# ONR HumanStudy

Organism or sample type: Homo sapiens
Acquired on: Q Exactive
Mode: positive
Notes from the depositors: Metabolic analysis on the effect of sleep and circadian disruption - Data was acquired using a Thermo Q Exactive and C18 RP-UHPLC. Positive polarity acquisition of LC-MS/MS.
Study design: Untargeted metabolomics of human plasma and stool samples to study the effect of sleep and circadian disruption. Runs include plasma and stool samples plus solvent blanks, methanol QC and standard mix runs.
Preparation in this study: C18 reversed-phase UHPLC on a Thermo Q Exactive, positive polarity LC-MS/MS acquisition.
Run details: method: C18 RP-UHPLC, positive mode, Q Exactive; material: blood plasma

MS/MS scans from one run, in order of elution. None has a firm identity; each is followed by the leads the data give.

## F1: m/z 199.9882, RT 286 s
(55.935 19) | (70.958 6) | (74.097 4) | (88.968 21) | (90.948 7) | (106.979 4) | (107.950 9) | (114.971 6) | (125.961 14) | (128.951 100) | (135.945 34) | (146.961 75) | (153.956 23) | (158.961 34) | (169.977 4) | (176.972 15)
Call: Reads as inorganic or metal-containing ion.

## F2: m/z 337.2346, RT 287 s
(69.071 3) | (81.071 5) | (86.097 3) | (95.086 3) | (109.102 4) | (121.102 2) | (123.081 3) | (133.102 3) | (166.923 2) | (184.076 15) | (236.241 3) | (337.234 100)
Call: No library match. Formula: undetermined. Fragments with one fitting formula: 133.102 C10H13+, 123.081 C8H11O+, 121.102 C9H13+, 109.102 C8H13+, 95.086 C7H11+, 86.097 C5H12N+, 81.071 C6H9+, 69.071 C5H9+.

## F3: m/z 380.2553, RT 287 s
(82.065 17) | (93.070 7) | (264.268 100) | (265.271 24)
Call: Probably SPBP 18:1;O2, C18H38NO5P, as [M+H]+.

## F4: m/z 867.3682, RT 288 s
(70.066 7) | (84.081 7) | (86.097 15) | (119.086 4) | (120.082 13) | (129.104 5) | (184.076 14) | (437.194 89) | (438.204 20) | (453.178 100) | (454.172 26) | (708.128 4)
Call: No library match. Formula: undetermined. Fragments with one fitting formula: 86.097 C5H12N+, 84.081 C5H10N+, 70.066 C4H8N+.

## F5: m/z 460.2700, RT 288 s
(99.044 6) = C5H7O2+ | (107.086 7) = C8H11+ | (109.101 9) = C8H13+ | (119.086 100) = C9H11+ | (120.089 11) | (121.101 7) = C9H13+ | (135.081 23) = C9H11O+ | (145.101 4) = C11H13+ | (147.117 6) = C11H15+ | (155.086 8) = C12H11+ | (173.096 15) = C12H13O+ | (251.179 24) = C19H23+ | (269.189 38) = C19H25O+ (C7H13NO5 lost) | (270.193 5) | (287.200 47) = C19H27O2+ (C7H11NO4 lost) | (288.204 6)
Call: Ion formula probably C26H38NO6+. A better scan would help confirm this.

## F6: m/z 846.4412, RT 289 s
(86.097 7) = C5H12N+ | (104.107 16) = C5H14NO+ | (119.086 100) = C9H11+ | (120.090 5) | (135.081 31) = C9H11O+ | (184.073 27) = C9H12O4+• | (415.211 12) = C24H31O6+ | (416.223 7) = C27H30NO3+ | (468.311 10) = C29H42NO4+
Call: Ion formula probably C48H64NO12+. Another ion of the same compound would help confirm this.

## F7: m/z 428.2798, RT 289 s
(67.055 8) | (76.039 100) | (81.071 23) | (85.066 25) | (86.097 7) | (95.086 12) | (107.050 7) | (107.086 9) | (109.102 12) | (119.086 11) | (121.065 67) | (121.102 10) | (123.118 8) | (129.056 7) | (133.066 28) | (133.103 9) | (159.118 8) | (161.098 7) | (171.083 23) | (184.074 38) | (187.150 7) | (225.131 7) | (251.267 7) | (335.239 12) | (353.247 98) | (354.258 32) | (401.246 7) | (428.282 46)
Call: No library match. Formula: undetermined. Mass differences fit C2H5NO2 to 353.247. Fragments with one fitting formula: 123.118 C9H15+, 121.102 C9H13+, 119.086 C9H11+, 109.102 C8H13+, 107.086 C8H11+, 107.050 C7H7O+, 95.086 C7H11+, 86.097 C5H12N+, 85.066 C5H9O+, 81.071 C6H9+, 76.039 C2H6NO2+, 67.055 C5H7+.

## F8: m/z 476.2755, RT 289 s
(55.055 4) = C4H7+ | (57.034 5) = C3H5O+ | (67.055 24) = C5H7+ | (69.070 7) = C5H9+ | (79.055 6) = C6H7+ | (81.070 36) = C6H9+ | (83.086 4) = C6H11+ | (86.097 17) = C5H12N+ | (91.055 5) = C7H7+ | (93.071 22) = C7H9+ | (95.085 31) = C7H11+ | (105.071 5) = C8H9+ | (107.086 16) = C8H11+ | (109.102 20) = C8H13+ | (119.086 56) = C9H11+ | (121.102 5) = C9H13+ | (123.118 18) | (133.102 7) | (135.082 6) | (182.130 5) | (184.075 9) = C12H10NO+ | (202.110 4) | (274.737 4) | (335.257 100) = C21H35O3+ (C2H8NO4P lost) | (336.266 26) = C17H39NO3P+ (C6H4O4 lost) | (337.272 68) = C21H37O3+ (C2H6NO4P lost) | (437.193 49) | (447.351 6)
Call: Ion formula probably C23H43NO7P+. Class: Glycerophospholipids.
